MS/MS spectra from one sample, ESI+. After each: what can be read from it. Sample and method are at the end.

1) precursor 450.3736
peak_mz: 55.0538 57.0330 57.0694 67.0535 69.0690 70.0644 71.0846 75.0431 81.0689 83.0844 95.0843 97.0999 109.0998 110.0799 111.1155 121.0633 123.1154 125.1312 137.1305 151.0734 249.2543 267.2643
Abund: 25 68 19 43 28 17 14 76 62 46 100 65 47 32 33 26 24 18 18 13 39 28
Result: Fragments with one fitting formula: 67.0535 C5H7+, 57.0694 C4H9+, 57.0330 C3H5O+, 55.0538 C4H7+. tR 8.2 min.

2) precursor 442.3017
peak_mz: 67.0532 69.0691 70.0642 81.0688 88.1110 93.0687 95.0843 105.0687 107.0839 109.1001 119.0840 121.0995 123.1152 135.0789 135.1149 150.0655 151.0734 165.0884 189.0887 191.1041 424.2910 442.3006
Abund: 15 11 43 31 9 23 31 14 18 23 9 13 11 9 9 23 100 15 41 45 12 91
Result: Mass differences fit H2O to 424.2910. tR 8.2 min.

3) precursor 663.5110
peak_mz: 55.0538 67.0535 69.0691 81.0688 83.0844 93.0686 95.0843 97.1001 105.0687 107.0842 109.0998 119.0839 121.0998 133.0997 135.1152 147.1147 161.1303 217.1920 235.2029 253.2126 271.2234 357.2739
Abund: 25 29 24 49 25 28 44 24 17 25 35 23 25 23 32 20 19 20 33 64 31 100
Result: Fragments with one fitting formula: 55.0538 C4H7+. tR 8.3 min.

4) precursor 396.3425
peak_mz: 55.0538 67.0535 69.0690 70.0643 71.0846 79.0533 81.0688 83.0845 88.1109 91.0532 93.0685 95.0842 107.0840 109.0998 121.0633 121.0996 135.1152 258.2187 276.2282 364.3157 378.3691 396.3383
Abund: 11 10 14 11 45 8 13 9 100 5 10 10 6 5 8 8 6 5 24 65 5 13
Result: Mass differences fit CH4O to 364.3157. Fragments with one fitting formula: 55.0538 C4H7+. tR 8.3 min.

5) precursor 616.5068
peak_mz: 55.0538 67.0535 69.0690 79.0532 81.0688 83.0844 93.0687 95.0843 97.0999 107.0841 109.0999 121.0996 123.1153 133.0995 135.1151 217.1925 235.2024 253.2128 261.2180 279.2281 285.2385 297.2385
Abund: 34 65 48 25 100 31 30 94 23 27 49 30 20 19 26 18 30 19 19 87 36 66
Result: Fragments with one fitting formula: 55.0538 C4H7+. tR 8.3 min.

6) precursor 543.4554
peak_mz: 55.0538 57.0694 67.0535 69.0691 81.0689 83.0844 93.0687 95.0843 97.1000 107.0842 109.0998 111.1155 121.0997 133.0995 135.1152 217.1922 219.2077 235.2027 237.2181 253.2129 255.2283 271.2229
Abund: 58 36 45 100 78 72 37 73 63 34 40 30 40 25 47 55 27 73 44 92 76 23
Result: Fragments with one fitting formula: 57.0694 C4H9+, 55.0538 C4H7+. tR 8.3 min.

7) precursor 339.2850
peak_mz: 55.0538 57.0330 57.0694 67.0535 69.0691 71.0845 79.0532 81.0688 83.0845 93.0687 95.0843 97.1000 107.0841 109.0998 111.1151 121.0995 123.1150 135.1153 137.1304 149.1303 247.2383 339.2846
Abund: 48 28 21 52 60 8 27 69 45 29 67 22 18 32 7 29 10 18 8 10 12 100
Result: Fragments with one fitting formula: 57.0694 C4H9+, 57.0330 C3H5O+, 55.0538 C4H7+. tR 8.3 min.

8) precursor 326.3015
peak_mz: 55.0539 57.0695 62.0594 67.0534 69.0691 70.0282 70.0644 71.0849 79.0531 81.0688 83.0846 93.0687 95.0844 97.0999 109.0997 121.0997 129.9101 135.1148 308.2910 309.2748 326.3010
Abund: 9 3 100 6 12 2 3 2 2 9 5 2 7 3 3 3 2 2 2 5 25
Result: Fragments with one fitting formula: 62.0594 C2H8NO+, 55.0539 C4H7+. tR 8.3 min.

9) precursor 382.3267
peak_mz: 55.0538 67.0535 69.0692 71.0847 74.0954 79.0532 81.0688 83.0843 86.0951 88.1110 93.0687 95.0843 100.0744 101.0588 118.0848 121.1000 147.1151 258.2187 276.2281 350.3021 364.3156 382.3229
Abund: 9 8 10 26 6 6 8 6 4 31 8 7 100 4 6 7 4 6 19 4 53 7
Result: Mass differences fit H2O to 364.3156. Fragments with one fitting formula: 69.0692 C5H9+, 67.0535 C5H7+, 55.0538 C4H7+. tR 8.3 min.

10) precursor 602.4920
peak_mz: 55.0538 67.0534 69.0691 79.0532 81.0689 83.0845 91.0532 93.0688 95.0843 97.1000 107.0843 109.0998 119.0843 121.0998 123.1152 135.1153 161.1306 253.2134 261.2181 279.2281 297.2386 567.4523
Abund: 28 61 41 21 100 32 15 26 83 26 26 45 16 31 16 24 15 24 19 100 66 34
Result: Mass differences fit H2O + NH3 to 567.4523. Fragments with one fitting formula: 55.0538 C4H7+. tR 8.4 min.

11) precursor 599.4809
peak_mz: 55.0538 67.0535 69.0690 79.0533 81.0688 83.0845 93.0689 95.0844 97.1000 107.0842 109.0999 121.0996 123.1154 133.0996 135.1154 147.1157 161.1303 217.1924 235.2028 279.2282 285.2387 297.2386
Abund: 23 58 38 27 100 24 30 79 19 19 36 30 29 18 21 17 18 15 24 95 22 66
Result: Fragments with one fitting formula: 55.0538 C4H7+. tR 8.4 min.

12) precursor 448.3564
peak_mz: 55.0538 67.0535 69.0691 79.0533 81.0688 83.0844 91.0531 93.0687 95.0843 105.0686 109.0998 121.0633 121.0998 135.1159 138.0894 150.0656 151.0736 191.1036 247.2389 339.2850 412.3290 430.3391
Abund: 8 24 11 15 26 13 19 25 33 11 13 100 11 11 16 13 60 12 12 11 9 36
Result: Fragments with one fitting formula: 150.0656 C7H8N3O+, 55.0538 C4H7+. tR 8.4 min.

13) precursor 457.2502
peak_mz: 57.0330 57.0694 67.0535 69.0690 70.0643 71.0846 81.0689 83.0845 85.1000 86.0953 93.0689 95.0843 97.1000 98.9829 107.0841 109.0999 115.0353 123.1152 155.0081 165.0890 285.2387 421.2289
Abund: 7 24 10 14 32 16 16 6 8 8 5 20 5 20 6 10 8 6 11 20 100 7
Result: Fragments with one fitting formula: 67.0535 C5H7+, 57.0694 C4H9+, 57.0330 C3H5O+. tR 8.4 min.

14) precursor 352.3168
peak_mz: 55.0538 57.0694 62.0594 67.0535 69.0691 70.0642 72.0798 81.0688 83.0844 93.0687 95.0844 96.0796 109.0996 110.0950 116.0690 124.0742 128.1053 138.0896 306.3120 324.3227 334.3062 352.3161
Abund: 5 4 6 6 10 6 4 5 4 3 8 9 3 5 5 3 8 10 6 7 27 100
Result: Mass differences fit H2O to 334.3062. Fragments with one fitting formula: 67.0535 C5H7+, 62.0594 C2H8NO+, 57.0694 C4H9+, 55.0538 C4H7+. tR 8.4 min.

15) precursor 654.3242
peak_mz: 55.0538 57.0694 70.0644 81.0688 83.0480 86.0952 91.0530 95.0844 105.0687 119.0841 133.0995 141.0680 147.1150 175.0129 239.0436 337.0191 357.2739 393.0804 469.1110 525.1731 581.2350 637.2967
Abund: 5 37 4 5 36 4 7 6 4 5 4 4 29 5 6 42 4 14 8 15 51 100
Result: Mass differences fit NH3 to 637.2967. Fragments with one fitting formula: 57.0694 C4H9+. tR 8.4 min.

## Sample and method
Organism: Mus musculus
Acquired on: Q Exactive
Strain: C57BL/6J
Method: Q Exactive
Material: feces
Data set: Hyperglycemic Gut Antibiotic Resilience
Keywords: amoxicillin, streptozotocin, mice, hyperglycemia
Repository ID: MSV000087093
